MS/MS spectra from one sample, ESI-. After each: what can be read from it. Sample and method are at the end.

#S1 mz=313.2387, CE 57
54.0405	6
75.0089	100	C2H3O3-
87.8870	6
99.1201	7
104.0190	8
255.2323	21	C16H31O2- (loss of C2H2O2)
271.9918	7
295.2261	9
313.2408	37	precursor
Annotation?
Ion C18H33O4-, likely [M-H]- of C18H34O4; structure open. Observed at 1.1 min.
Ranked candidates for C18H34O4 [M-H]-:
- 2-hexadecanoyloxyacetic acid, CCCCCCCCCCCCCCCC(=O)OCC(=O)O 0.47
- not listed 0.53

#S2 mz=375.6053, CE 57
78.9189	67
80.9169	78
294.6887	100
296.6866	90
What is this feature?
Reads as inorganic or metal-containing ion. Observed at 4.2 min.

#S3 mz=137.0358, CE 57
60.8894	7
66.0878	8
87.0972	6
92.9202	14
93.0459	100	C5H5N2- (loss of CO2)
108.8993	11
What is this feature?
Ion C6H5N2O2-, likely [M-H]- of C6H6N2O2; structure open. A better scan would help confirm this. The spectrum may be mixed. Observed at 3.5 min.
Ranked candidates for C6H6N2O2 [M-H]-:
- 2-aminonicotinic acid, Nc1ncccc1C(=O)O 0.26
- Urocanic acid, O=C(O)C=Cc1cnc[nH]1 0.04
- 4-aminonicotinic acid, Nc1ccncc1C(=O)O 0.03
- not listed 0.67

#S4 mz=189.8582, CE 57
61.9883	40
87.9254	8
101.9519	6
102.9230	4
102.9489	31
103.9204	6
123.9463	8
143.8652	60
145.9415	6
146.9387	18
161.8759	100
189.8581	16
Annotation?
Reads as inorganic or metal-containing ion. Observed at 4.0 min.

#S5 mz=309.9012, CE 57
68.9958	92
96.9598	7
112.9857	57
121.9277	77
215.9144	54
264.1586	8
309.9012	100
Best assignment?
Reads as inorganic or metal-containing ion. Observed at 1.3 min.

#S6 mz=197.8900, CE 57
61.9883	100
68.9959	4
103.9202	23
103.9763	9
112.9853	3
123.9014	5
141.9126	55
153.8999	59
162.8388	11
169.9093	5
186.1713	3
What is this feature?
Reads as inorganic or metal-containing ion. Observed at 5.1 min.

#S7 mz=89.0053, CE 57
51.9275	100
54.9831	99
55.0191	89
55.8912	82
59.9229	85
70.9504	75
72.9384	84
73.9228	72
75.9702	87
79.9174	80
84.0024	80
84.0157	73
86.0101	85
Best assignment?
Reads as inorganic or metal-containing ion. Observed at 3.2 min.

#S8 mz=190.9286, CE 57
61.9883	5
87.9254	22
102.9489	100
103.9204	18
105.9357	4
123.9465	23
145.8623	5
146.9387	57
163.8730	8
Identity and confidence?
Reads as inorganic or metal-containing ion. Observed at 4.0 min.

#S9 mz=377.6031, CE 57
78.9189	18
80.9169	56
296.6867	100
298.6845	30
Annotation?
Reads as inorganic or metal-containing ion. Observed at 4.3 min.

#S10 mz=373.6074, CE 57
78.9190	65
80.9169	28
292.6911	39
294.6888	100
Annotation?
Reads as inorganic or metal-containing ion. Observed at 4.2 min.

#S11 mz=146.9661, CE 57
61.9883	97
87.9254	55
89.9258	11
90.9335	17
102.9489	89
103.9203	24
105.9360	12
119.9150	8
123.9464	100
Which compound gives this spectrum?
Reads as inorganic or metal-containing ion. The spectrum may be mixed. Observed at 2.5 min.

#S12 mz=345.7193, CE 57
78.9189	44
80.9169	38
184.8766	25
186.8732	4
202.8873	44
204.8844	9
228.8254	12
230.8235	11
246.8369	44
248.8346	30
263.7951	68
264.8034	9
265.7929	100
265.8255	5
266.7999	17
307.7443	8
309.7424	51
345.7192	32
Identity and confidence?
Reads as inorganic or metal-containing ion. Observed at 4.2 min.

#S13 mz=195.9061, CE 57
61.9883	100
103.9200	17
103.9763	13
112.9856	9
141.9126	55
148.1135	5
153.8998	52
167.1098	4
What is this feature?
Reads as inorganic or metal-containing ion. Observed at 5.9 min.

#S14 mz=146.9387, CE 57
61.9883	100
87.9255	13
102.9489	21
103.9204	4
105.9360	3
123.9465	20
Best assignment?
Reads as inorganic or metal-containing ion. A better scan would help confirm this. The spectrum may be mixed. Observed at 5.6 min.

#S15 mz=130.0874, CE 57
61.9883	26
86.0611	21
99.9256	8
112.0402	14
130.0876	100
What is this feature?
Composition C6H12NO2-; not identified further. Observed at 5.2 min.

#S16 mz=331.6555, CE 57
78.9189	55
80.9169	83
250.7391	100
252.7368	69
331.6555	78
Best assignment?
Reads as inorganic or metal-containing ion. Observed at 4.2 min.

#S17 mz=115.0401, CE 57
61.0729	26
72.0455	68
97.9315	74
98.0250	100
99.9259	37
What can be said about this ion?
Ion C5H7O3-, likely [M-H]- of C5H8O3; structure open. Much of the strong signal is not assigned to this ion. Observed at 2.9 min.

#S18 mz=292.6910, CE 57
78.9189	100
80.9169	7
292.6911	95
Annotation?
Reads as inorganic or metal-containing ion. Observed at 4.2 min.

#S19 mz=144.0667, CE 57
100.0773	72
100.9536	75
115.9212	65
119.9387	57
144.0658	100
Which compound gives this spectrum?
Ion C6H10NO3-, likely [M-H]- of C6H11NO3; structure open. Observed at 5.4 min.

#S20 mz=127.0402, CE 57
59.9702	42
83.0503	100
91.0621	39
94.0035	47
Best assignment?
Composition C6H7O3-; not identified further. Observed at 1.5 min.

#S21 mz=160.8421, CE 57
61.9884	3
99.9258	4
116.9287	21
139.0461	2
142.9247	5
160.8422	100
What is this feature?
Reads as inorganic or metal-containing ion. A better scan would help confirm this. Observed at 3.6 min.

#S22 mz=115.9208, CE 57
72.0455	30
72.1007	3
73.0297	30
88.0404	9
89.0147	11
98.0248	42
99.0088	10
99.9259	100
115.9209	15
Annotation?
No formula scored well. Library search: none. The spectrum may be mixed. Observed at 1.5 min.

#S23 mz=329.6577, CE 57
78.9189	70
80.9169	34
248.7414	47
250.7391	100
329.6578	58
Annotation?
Reads as inorganic or metal-containing ion. Observed at 4.2 min.

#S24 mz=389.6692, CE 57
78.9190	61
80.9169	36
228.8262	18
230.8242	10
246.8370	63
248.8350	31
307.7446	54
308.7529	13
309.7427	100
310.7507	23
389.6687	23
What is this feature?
Reads as inorganic or metal-containing ion. Observed at 4.2 min.

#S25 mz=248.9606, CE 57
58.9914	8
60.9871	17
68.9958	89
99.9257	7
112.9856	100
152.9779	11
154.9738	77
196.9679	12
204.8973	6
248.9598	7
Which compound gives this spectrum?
Reads as inorganic or metal-containing ion. Observed at 1.3 min.

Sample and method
Study organism: Eggerthella lenta
Acquired on: Thermo Q Exactive HF hybrid Orbitrap
Sample metadata: material: Bacterial culture supernatant; time: 44; arg group: HR; time point: TP3; sample: HR_2243_TP3i_2; chromatography: HILIC; ACQUITY UPLC BEH Amide (150 x 2.1mm,1.7um)
Title: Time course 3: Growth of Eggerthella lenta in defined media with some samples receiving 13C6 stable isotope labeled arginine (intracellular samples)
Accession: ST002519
